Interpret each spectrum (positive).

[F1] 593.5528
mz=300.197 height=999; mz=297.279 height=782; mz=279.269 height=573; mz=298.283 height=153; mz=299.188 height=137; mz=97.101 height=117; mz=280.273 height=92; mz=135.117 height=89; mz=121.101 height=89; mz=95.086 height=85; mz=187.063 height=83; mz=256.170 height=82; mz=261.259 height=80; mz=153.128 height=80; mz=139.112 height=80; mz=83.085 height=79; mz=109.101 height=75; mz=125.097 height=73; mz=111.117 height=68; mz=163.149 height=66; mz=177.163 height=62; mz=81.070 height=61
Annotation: Ion formula probably C38H73O4+. Estimated probability 0.82. tR 1022 s.
Peak formulas, by exact mass: m/z 297.279 C19H37O2+ | m/z 279.269 C19H35O+ | m/z 261.259 C19H33+ | m/z 177.163 C13H21+ | m/z 163.149 C12H19+ | m/z 153.128 C10H17O+ | m/z 139.112 C9H15O+ | m/z 135.117 C10H15+ | m/z 125.097 C8H13O+ | m/z 121.101 C9H13+ | m/z 111.117 C8H15+ | m/z 109.101 C8H13+ | m/z 97.101 C7H13+ | m/z 95.086 C7H11+ | m/z 83.085 C6H11+ | m/z 81.070 C6H9+

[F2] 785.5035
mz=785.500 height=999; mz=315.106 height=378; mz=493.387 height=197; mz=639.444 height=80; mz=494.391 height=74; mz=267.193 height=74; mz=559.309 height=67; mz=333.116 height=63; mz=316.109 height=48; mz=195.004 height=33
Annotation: [M+Na]+ of C40H74O13; probably CCCCCCCCCCCC(CC(=O)O)OC(=O)CC(CCCCCCCCCCC)OC1OC(C)C(O)C(O)C1OC1OC(C)C(O)C(O)C1O or a near isomer. Class: Fatty Acyls. Estimated probability 0.72. tR 1034 s.
Possible structures for C40H74O13 [M+Na]+ (probability): 72% CCCCCCCCCCCC(CC(=O)O)OC(=O)CC(CCCCCCCCCCC)OC1OC(C)C(O)C(O)C1OC1OC(C)C(O)C(O)C1O | 28% other
Peak formulas, by exact mass: m/z 785.500 precursor | m/z 639.444 C34H64NaO9+ | m/z 267.193 C14H28NaO3+

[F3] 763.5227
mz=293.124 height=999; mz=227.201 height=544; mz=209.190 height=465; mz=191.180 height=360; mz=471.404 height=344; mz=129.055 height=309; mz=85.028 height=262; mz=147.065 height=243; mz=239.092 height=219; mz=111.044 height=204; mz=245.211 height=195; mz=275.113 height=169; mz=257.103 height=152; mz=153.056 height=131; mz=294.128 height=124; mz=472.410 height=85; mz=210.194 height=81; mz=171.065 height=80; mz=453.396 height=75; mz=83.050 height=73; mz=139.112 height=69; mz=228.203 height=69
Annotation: Tentatively CCCCCCCCCCCC(CC(=O)O)OC(=O)CC(CCCCCCCCCCC)OC1OC(C)C(O)C(O)C1OC1OC(C)C(O)C(O)C1O or a related isomer (C40H74O13, [M+H]+). Class: Fatty Acyls. Estimated probability 0.55. tR 1036 s.
Possible structures for C40H74O13 [M+H]+ (probability): 55% CCCCCCCCCCCC(CC(=O)O)OC(=O)CC(CCCCCCCCCCC)OC1OC(C)C(O)C(O)C1OC1OC(C)C(O)C(O)C1O | 45% other
Peak formulas, by exact mass: m/z 471.404 C28H55O5+ | m/z 453.396 C28H53O4+ | m/z 293.124 C12H21O8+ | m/z 275.113 C12H19O7+ | m/z 257.103 C12H17O6+ | m/z 245.211 C14H29O3+ | m/z 239.092 C12H15O5+ | m/z 227.201 C14H27O2+ | m/z 209.190 C14H25O+ | m/z 191.180 C14H23+ | m/z 171.065 C8H11O4+ | m/z 153.056 C8H9O3+ | m/z 147.065 C6H11O4+ | m/z 139.112 C9H15O+ | m/z 129.055 C6H9O3+ | m/z 111.044 C6H7O2+ | m/z 85.028 C4H5O2+ | m/z 83.050 C5H7O+

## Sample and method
Sample origin: Burkholderia thailandensis
Instrument: impact II
Material: bacterial culture extract
Extract: ethyl acetate (100%)
Tags: microbeMAAST, Burkholderia, Virbrio
Repository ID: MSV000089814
